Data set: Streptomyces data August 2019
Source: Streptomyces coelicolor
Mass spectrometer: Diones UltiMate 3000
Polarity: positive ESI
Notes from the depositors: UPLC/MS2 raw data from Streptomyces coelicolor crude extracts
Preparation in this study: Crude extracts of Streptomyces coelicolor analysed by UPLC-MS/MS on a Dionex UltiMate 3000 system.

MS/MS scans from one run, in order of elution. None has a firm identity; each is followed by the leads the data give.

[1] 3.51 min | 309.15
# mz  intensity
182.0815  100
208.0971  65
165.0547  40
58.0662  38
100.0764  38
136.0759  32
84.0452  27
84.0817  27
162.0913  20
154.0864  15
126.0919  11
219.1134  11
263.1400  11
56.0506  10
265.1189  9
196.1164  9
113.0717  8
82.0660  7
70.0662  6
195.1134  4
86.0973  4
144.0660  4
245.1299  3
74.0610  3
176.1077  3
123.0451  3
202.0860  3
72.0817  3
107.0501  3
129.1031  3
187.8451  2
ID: Fragments with one fitting formula: 113.0717 C5H9N2O+, 84.0817 C5H10N+, 84.0452 C4H6NO+, 82.0660 C5H8N+, 70.0662 C4H8N+, 58.0662 C3H8N+, 56.0506 C3H6N+.

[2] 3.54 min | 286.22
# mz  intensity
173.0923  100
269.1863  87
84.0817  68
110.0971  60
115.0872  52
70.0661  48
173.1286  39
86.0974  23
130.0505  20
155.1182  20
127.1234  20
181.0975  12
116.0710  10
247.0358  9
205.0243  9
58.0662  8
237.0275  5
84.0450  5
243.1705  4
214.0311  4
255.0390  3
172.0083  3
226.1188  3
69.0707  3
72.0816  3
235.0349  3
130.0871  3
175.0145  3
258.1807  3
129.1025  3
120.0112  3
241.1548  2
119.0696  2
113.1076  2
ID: Fragments with one fitting formula: 86.0974 C5H12N+, 84.0817 C5H10N+, 70.0661 C4H8N+, 58.0662 C3H8N+.

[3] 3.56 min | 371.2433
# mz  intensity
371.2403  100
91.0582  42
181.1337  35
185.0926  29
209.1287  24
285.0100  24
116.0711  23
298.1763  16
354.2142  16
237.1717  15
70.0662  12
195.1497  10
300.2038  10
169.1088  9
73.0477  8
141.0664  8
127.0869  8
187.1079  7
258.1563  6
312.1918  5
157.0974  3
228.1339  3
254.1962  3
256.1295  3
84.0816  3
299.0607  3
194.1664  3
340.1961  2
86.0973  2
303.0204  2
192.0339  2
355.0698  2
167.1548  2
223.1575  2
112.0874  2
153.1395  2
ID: Fragments with one fitting formula: 116.0711 C5H10NO2+, 86.0973 C5H12N+, 84.0816 C5H10N+, 70.0662 C4H8N+.

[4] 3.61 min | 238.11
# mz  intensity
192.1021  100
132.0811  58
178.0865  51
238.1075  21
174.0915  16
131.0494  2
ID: Unassigned.

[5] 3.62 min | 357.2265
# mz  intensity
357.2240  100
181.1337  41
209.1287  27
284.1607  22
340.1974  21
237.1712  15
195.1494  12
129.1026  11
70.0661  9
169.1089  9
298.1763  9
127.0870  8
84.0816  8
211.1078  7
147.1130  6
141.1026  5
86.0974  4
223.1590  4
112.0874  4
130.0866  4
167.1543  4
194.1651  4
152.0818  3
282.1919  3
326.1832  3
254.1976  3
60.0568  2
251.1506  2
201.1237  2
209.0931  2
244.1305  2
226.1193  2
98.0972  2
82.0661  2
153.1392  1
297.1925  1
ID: Fragments with one fitting formula: 86.0974 C5H12N+, 84.0816 C5H10N+, 70.0661 C4H8N+.

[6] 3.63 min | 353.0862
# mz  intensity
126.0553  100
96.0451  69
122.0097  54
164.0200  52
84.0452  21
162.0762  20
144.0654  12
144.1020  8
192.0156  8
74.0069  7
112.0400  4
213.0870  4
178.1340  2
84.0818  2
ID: Fragments with one fitting formula: 84.0452 C4H6NO+.

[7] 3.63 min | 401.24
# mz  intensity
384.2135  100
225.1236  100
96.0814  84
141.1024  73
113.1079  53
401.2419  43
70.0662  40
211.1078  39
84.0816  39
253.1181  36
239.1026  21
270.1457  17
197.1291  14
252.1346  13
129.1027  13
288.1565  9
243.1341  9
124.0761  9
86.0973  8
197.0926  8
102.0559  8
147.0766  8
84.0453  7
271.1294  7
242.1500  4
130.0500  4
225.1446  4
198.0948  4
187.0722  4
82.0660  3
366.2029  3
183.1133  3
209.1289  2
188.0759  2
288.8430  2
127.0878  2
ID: Fragments with one fitting formula: 113.1079 C6H13N2+, 102.0559 C4H8NO2+, 86.0973 C5H12N+, 84.0816 C5H10N+, 84.0453 C4H6NO+, 70.0662 C4H8N+.

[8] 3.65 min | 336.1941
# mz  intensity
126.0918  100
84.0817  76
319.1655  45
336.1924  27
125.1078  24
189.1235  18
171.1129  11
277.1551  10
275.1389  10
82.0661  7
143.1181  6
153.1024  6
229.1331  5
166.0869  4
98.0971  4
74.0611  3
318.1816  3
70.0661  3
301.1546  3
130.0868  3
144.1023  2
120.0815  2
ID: Fragments with one fitting formula: 84.0817 C5H10N+, 82.0661 C5H8N+.

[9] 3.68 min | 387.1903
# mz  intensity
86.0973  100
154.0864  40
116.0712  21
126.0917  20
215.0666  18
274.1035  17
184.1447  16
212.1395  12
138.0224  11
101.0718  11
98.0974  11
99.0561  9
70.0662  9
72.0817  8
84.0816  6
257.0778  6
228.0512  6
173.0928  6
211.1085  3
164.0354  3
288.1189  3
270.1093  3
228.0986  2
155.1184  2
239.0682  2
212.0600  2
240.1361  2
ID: Fragments with one fitting formula: 116.0712 C5H10NO2+, 101.0718 C4H9N2O+, 99.0561 C4H7N2O+, 98.0974 C6H12N+, 86.0973 C5H12N+, 84.0816 C5H10N+, 72.0817 C4H10N+, 70.0662 C4H8N+.

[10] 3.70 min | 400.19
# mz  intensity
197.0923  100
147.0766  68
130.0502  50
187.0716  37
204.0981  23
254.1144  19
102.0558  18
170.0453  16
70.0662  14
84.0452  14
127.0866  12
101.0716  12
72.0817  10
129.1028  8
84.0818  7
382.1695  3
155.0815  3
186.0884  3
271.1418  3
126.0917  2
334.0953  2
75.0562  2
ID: Fragments with one fitting formula: 102.0558 C4H8NO2+, 101.0716 C4H9N2O+, 84.0818 C5H10N+, 84.0452 C4H6NO+, 72.0817 C4H10N+, 70.0662 C4H8N+.

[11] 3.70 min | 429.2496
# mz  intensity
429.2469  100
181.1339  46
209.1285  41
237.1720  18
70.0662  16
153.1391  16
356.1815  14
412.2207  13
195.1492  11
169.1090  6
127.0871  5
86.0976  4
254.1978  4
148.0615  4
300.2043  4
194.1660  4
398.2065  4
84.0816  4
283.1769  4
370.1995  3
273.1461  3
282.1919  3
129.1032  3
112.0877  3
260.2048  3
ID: Fragments with one fitting formula: 86.0976 C5H12N+, 84.0816 C5H10N+, 70.0662 C4H8N+.

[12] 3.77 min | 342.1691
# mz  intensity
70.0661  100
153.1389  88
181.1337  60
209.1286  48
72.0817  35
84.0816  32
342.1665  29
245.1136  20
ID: Fragments with one fitting formula: 84.0816 C5H10N+, 72.0817 C4H10N+, 70.0661 C4H8N+.

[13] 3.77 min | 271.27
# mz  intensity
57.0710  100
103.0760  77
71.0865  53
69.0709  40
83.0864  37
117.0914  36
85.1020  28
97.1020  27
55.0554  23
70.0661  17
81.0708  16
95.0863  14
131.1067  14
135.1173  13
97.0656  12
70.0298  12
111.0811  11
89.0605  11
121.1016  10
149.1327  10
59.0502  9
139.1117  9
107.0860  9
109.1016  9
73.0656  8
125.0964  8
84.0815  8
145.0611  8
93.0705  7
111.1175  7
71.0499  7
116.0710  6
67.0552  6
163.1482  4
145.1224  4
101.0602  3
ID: Fragments with one fitting formula: 71.0865 C5H11+, 70.0661 C4H8N+, 70.0298 C3H4NO+, 69.0709 C5H9+, 67.0552 C5H7+, 59.0502 C3H7O+, 57.0710 C4H9+, 55.0554 C4H7+.

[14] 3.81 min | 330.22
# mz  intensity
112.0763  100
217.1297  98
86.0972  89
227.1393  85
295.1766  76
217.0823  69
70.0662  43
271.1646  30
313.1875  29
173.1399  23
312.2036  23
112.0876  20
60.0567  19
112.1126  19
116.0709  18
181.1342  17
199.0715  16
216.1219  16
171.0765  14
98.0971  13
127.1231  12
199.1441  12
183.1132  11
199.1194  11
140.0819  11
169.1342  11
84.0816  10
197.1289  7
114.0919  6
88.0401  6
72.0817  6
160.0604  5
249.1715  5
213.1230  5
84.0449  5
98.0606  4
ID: Fragments with one fitting formula: 127.1231 C7H15N2+, 116.0709 C5H10NO2+, 112.1126 C7H14N+, 98.0971 C6H12N+, 88.0401 C3H6NO2+, 86.0972 C5H12N+, 84.0816 C5H10N+, 72.0817 C4H10N+, 70.0662 C4H8N+.

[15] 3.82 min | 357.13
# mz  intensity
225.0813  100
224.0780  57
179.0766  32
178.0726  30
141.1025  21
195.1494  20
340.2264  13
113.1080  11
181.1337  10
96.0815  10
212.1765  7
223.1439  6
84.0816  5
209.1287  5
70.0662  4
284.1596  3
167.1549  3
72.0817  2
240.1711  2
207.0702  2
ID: Fragments with one fitting formula: 113.1080 C6H13N2+, 96.0815 C6H10N+, 84.0816 C5H10N+.

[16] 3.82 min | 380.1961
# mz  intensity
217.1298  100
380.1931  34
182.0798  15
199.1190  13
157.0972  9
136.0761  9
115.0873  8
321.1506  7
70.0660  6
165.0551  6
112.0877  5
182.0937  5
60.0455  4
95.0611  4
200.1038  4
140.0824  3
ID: Fragments with one fitting formula: 115.0873 C5H11N2O+, 70.0660 C4H8N+.
